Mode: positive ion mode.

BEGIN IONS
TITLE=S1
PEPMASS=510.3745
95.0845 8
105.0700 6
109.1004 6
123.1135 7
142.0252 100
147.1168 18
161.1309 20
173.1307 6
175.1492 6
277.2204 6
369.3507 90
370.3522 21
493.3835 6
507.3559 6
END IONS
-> [M+H]+ of C29H52NO4P; probably CC(C)CCCC(C)C1CCC2C3CC=C4CC(OP(=O)(O)OCCN)CCC4(C)C3CCC12C or a near isomer. Likely class: Steroids and steroid derivatives. Elutes at 6.3 min.
Ranked candidates for C29H52NO4P [M+H]+: CC(C)CCCC(C)C1CCC2C3CC=C4CC(OP(=O)(O)OCCN)CCC4(C)C3CCC12C, p=33%; other, p=67%

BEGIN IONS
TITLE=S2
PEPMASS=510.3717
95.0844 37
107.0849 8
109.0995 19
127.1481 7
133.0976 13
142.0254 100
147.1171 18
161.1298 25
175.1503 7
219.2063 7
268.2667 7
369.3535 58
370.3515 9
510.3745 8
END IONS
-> Losses from the precursor: C2H8NO4P to 369.3535. Fragments: 147.1171 C11H15+, 142.0254 C2H9NO4P+, 107.0849 C8H11+, 95.0844 C7H11+. [M+H]+ of C29H52NO4P; probably CC(C)CCCC(C)C1CCC2C3CC=C4CC(OP(=O)(O)OCCN)CCC4(C)C3CCC12C or a near isomer. Elutes at 6.3 min.
Ranked candidates: CC(C)CCCC(C)C1CCC2C3CC=C4CC(OP(=O)(O)OCCN)CCC4(C)C3CCC12C as [M+H]+, p=37%; CC(C)CCCC(C)C1CCC2C3CC=C4CC(OP5(=O)OCCO5)CCC4(C)C3CCC12C as [M+NH4]+, p=4%; other, p=59%

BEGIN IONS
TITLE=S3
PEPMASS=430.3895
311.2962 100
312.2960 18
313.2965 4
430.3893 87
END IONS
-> The ion is C25H52NO4+. This scan alone may not settle the call. Elutes at 6.0 min.

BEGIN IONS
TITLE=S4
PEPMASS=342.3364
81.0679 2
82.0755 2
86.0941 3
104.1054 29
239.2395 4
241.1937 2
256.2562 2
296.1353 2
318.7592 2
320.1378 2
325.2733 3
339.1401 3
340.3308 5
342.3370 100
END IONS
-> Best ion formula, uncertain: C21H44NO2+. Elutes at 6.6 min.

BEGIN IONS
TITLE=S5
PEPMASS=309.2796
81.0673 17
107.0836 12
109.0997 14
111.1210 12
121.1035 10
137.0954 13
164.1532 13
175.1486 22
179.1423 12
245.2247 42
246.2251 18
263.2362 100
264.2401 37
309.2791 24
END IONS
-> Losses from the precursor: C2H6O to 263.2362. Main product ions: 263.2362 C18H31O+, 245.2247 C18H29+. Tentatively the lipid FA 18:2 ethyl ester (C20H36O2, [M+H]+). Elutes at 6.4 min.

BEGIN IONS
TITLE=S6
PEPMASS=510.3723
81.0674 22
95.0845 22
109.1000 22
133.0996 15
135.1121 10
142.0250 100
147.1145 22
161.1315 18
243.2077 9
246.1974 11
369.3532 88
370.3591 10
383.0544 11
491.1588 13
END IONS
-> Losses from the precursor: C2H8NO4P to 369.3532. Tentatively CC(C)CCCC(C)C1CCC2C3CC=C4CC(OP(=O)(O)OCCN)CCC4(C)C3CCC12C or a related isomer (C29H52NO4P, [M+H]+). Elutes at 6.3 min.

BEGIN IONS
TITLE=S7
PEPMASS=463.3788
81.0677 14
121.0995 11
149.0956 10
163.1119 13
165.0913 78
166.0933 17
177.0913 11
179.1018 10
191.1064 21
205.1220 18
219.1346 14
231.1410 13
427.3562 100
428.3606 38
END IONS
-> Losses from the precursor: 2 H2O to 427.3562. Best ion formula, uncertain: C29H51O4+. This scan alone may not settle the call. Elutes at 6.7 min.

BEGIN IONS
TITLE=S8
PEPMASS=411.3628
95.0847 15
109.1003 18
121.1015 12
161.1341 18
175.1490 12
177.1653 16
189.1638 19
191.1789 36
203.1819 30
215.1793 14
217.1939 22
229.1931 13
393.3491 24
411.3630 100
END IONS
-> Fragment formulas: 393.3491 C29H45+, 217.1939 C16H25+, 191.1789 C14H23+, 189.1638 C14H21+, 109.1003 C8H13+, 95.0847 C7H11+. C29H47O+; most likely C29H46O as [M+H]+. No structure assigned. Likely class: Prenol lipids. Elutes at 6.5 min.
Ranked candidates for C29H46O [M+H]+: CC1(C)CCC2CCC3(C)C(=CCC4C5(C)CCC(=O)C(C)(C)C5CCC43C)C2C1, p=29%; CC1CCC2(C)CCC3(C)C(=CCC4C5(C)CCC(=O)C(C)C5CCC43C)C2C1C, p=3%; other, p=68%

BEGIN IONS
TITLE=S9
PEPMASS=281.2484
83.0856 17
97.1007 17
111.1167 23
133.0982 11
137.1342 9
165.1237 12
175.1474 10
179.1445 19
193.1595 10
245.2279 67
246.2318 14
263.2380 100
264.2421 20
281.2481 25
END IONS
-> Losses from the precursor: H2O to 263.2380. The ion is C18H33O2+. This scan alone may not settle the call. Elutes at 6.5 min.

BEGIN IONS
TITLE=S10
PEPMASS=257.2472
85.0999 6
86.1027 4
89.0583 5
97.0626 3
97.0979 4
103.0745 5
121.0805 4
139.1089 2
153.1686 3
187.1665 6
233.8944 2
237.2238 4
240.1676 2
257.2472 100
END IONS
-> Peaks explained: 103.0745 C5H11O2+, 85.0999 C6H13+. Best ion formula, uncertain: C16H33O2+. Elutes at 6.9 min.

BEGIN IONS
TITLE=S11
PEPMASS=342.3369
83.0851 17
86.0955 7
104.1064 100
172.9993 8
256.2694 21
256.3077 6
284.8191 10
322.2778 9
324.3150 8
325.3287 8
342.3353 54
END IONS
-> C21H44NO2+; most likely C21H43NO2 as [M+H]+. No structure assigned. This scan alone may not settle the call. Elutes at 6.6 min.
Ranked candidates for C21H43NO2 [M+H]+: N-[(2R)-1-hydroxy-3-methylbutan-2-yl]hexadecanamide, CCCCCCCCCCCCCCCC(=O)NC(CO)C(C)C, p=32%; N-(1-hydroxypentyl)hexadecanamide, CCCCCCCCCCCCCCCC(=O)NC(O)CCCC, p=6%; other, p=62%

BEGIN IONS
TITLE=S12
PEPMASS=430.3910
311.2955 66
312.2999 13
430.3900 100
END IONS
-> The ion is C25H52NO4+. This scan alone may not settle the call. Elutes at 6.0 min.

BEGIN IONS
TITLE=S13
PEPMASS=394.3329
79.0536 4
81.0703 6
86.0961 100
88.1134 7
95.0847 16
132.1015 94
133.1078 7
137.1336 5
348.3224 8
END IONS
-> Fragment formulas: 132.1015 C6H14NO2+, 86.0961 C5H12N+. Tentatively the lipid FA 18:2 amide of leucine (C24H43NO3, [M+H]+). Elutes at 6.5 min.

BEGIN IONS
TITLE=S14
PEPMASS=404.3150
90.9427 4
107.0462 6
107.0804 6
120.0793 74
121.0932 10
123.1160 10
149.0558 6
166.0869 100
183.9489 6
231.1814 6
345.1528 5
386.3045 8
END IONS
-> The ion is C25H42NO3+. This scan alone may not settle the call. Elutes at 6.8 min.

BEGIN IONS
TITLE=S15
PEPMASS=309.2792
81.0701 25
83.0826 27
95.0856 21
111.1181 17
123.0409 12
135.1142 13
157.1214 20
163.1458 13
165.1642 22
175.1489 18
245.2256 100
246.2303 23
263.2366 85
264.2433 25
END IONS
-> Losses from the precursor: C2H6O to 263.2366. Likely the lipid FA 18:2 ethyl ester (C20H36O2, [M+H]+). This scan alone may not settle the call. Elutes at 6.5 min.

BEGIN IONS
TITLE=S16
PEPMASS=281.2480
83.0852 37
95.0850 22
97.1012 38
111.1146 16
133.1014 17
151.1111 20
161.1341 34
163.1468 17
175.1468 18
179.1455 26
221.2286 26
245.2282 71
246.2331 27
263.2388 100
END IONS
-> The ion is C18H33O2+. This scan alone may not settle the call. Elutes at 6.5 min.

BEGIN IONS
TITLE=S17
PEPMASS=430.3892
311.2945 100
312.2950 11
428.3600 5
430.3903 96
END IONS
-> The ion is C25H52NO4+. This scan alone may not settle the call. Elutes at 6.0 min.
Ranked candidates for C25H52NO4 [M]+: bis(2-hydroxyethyl)-methyl-(2-octadecanoyloxyethyl)azanium, CCCCCCCCCCCCCCCCCC(=O)OCC[N+](C)(CCO)CCO, p=35%; other, p=65%

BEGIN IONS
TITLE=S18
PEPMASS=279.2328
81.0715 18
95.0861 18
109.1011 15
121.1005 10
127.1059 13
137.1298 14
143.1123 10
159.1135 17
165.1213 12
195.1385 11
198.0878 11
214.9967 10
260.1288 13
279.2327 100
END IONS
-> The ion is C18H31O2+. This scan alone may not settle the call. Elutes at 6.1 min.

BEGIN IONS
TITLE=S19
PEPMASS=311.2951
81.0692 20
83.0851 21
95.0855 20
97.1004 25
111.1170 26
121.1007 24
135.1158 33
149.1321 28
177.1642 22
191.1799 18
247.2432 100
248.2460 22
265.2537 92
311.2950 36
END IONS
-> Losses from the precursor: C2H6O to 265.2537. Best ion formula, uncertain: C20H39O2+. Elutes at 6.9 min.

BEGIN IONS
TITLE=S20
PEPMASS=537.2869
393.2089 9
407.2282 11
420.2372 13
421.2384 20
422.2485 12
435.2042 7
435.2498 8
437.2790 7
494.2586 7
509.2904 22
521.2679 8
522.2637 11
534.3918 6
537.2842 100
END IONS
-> Losses from the precursor: CO to 509.2904. Best ion formula, uncertain: C33H37N4O3+. This scan alone may not settle the call. Elutes at 6.4 min.

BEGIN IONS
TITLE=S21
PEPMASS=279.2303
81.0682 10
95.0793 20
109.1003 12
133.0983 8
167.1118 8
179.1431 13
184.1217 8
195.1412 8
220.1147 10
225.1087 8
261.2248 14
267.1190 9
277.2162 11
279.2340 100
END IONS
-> Fragments with one fitting formula: 109.1003 C8H13+. Elutes at 6.0 min.

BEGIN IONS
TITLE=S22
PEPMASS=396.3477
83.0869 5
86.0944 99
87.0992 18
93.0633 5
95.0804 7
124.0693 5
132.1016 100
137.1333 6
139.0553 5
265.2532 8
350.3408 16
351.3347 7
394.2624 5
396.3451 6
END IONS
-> Losses from the precursor: CH2O2 to 350.3408. The ion is C24H46NO3+. This scan alone may not settle the call. Some main peaks are unassigned, so the spectrum may be mixed. Elutes at 7.0 min.

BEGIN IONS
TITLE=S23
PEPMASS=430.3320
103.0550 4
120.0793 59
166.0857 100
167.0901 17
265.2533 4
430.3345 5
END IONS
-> The ion is C27H44NO3+. This scan alone may not settle the call. Elutes at 7.0 min.

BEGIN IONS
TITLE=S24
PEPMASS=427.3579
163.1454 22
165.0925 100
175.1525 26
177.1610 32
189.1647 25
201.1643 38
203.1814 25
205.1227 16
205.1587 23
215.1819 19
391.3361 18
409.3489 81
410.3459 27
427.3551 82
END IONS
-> Losses from the precursor: 2 H2O to 391.3361. Best ion formula, uncertain: C29H47O2+. Elutes at 6.7 min.

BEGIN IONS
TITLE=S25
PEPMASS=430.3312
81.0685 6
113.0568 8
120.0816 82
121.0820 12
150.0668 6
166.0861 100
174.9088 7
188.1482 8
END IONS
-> The ion is C27H44NO3+. This scan alone may not settle the call. Elutes at 7.0 min.

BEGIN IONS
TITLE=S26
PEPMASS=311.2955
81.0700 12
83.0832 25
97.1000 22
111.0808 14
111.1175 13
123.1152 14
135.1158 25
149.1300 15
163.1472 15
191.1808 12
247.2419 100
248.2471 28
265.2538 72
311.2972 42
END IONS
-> Losses from the precursor: C2H6O to 265.2538. C20H39O2+; most likely C20H38O2 as [M+H]+. No structure assigned. Elutes at 6.9 min.

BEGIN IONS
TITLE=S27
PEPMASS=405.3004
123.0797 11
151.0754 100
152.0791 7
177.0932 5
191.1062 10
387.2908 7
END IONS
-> The ion is C25H41O4+. This scan alone may not settle the call. Elutes at 6.0 min.
Ranked candidates for C25H40O4 [M+H]+: 11'-Carboxy-gamma-chromanol, Cc1c(O)cc2c(c1C)OC(C)(CCCC(C)CCCC(C)CCC(=O)O)CC2, p=29%; CCCCCCC(C)(C)c1cc(O)c2c(c1)OC(C)(CO)C1CCC(CO)CC21, p=3%; other, p=68%

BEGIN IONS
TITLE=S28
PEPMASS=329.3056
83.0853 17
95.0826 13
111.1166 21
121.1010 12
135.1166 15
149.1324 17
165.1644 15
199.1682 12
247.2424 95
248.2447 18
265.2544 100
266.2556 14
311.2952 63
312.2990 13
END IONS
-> Losses from the precursor: H2O to 311.2952. Main product ions: 311.2952 C20H39O2+, 247.2424 C18H31+, 111.1166 C8H15+. C20H41O3+; most likely C20H40O3 as [M+H]+. No structure assigned. Likely class: Fatty Acyls. Elutes at 6.9 min.
Ranked candidates for C20H40O3 [M+H]+: ethyl 12-hydroxyoctadecanoate, CCCCCCC(O)CCCCCCCCCCC(=O)OCC, p=9%; ethyl 10-hydroxyoctadecanoate, CCCCCCCCC(O)CCCCCCCCC(=O)OCC, p=7%; ethyl 9-hydroxyoctadecanoate, CCCCCCCCCC(O)CCCCCCCC(=O)OCC, p=6%; other, p=78%

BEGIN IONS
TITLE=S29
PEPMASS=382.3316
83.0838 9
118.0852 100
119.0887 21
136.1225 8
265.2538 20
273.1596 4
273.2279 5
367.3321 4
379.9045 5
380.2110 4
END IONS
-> Tentatively the lipid FA 18:1 amide of valine (C23H43NO3, [M+H]+). This scan alone may not settle the call. Elutes at 6.7 min.

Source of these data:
Species: Homo sapiens
Mass spectrometer: maXis
Study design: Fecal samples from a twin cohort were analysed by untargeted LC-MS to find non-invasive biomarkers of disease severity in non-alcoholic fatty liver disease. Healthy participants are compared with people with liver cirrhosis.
Material: feces
Extract: methanol-water (1:1)
Method: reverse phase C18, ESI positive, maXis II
Clinical group: liver cirrhosis
Dataset: twin study
Tags: fecal, NAFLD, twins
